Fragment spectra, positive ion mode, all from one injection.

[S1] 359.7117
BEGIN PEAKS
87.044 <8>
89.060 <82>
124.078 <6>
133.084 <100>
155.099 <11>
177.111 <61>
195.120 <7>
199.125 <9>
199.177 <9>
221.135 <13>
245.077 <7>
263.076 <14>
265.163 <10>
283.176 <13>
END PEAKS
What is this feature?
Small ions: 89.060 C4H9O2+, 87.044 C4H7O2+. Commonly read as 89.060 (polyethylene glycol unit), though other structures fit. Retention time: 188 s.

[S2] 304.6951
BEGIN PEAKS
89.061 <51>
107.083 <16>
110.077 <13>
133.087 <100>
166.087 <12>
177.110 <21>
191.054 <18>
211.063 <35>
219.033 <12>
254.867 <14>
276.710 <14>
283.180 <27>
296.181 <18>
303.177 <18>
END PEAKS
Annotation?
Small ions: 89.061 C4H9O2+. Commonly read as 89.061 (polyethylene glycol unit), though other structures fit. Retention time: 178 s.

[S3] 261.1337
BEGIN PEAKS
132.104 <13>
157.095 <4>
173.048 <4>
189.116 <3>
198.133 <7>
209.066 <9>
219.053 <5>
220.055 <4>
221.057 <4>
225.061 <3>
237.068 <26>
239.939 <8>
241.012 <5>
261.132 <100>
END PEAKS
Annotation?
Tentative composition C10H22NaO6+. Another ion of the same compound would help confirm this. Retention time: 75 s.

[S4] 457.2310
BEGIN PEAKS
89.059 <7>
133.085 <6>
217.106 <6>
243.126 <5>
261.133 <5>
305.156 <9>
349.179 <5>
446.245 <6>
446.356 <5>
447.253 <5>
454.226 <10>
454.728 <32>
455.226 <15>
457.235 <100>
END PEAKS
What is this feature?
Small ions: 89.059 C4H9O2+. Commonly read as 89.059 (polyethylene glycol unit), though other structures fit. Retention time: 184 s.

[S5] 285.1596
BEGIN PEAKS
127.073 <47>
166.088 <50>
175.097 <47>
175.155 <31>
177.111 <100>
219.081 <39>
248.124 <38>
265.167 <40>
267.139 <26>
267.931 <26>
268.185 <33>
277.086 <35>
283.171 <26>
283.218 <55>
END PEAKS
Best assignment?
Tentative composition C17H21N2O2+. This scan alone may not settle the call. Much of the strong signal is not assigned to this ion. Retention time: 174 s.

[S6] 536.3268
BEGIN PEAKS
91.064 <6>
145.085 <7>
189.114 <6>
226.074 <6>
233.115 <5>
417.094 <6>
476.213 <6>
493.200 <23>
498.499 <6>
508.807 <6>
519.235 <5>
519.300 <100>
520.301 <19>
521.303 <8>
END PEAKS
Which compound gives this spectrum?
Formula candidates: C35H42N3O2+ (score 0.11, explains 64%). Precursor loses NH3 to 519.300. Retention time: 153 s.

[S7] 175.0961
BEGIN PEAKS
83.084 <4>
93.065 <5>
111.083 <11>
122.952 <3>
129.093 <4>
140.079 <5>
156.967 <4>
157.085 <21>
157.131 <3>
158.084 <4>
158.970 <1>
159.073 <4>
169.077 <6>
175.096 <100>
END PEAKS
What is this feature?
Likely formula C8H14O4 ([M+H]+, ion C8H15O4+). Retention time: 160 s.

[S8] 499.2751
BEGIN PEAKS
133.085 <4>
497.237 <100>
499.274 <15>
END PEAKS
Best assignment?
Tentative composition C22H43O12+. Much of the strong signal is not assigned to this ion. Retention time: 160 s.

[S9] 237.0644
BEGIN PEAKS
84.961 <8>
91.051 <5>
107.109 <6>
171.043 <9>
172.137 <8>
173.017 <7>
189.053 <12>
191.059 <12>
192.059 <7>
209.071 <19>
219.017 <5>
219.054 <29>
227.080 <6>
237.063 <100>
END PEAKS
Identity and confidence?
Formula candidates: C14H9N2O2+ (score 0.65, explains 48%). Top candidate: [M+H]+ of C14H8N2O2. Assuming C14H9N2O2+: assigned ions: 209.071 C13H9N2O+, 191.059 C13H7N2+, 171.043 C11H7O2+. Precursor loses H2O to 219.054, CO to 209.071, CH2O2 to 191.059. Retention time: 176 s.

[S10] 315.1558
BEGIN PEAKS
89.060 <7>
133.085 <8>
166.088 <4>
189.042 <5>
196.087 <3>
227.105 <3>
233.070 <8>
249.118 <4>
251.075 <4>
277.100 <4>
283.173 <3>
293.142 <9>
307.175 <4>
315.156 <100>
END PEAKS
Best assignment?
Small ions: 89.060 C4H9O2+. Commonly read as 89.060 (polyethylene glycol unit), though other structures fit. Retention time: 178 s.

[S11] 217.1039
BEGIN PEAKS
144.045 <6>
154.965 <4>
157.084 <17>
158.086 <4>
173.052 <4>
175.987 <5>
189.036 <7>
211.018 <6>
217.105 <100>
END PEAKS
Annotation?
[M+H]+ of C6H12N6O3, probably OCNc1nc(NCO)nc(NCO)n1. Retention time: 94 s.

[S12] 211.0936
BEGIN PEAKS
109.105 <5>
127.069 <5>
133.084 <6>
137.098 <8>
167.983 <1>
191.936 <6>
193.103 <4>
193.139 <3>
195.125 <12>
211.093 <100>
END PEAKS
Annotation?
Composition C9H16NaO4+; not identified further. Another ion of the same compound would help confirm this. Retention time: 188 s.

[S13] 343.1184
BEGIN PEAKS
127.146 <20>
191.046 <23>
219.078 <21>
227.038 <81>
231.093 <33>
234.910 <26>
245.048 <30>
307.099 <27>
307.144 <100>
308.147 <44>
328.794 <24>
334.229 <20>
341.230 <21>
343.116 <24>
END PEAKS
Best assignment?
Precursor loses HCl to 307.144, 2 H2O to 307.099. Retention time: 74 s.

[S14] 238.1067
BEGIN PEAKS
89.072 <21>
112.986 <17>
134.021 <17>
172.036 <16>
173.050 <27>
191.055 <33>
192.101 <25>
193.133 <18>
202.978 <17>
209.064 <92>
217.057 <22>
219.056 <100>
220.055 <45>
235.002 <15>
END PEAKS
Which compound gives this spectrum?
Tentative composition C12H16NO4+. This scan alone may not settle the call. Much of the strong signal is not assigned to this ion. Retention time: 170 s.

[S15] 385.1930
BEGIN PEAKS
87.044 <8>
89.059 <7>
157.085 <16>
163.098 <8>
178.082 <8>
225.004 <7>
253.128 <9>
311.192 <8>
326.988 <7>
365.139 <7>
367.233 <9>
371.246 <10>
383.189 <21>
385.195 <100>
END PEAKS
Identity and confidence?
Precursor loses C2H2O3 to 311.192. Small ions: 89.059 C4H9O2+, 87.044 C4H7O2+. Commonly read as 89.059 (polyethylene glycol unit), though other structures fit. Retention time: 166 s.

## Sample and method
Organism: Homo sapiens
Instrument: maXis
This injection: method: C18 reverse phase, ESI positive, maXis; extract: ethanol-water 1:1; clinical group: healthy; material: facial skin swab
Title: Shiseido skin samples
Tags: skin, beauty products
MassIVE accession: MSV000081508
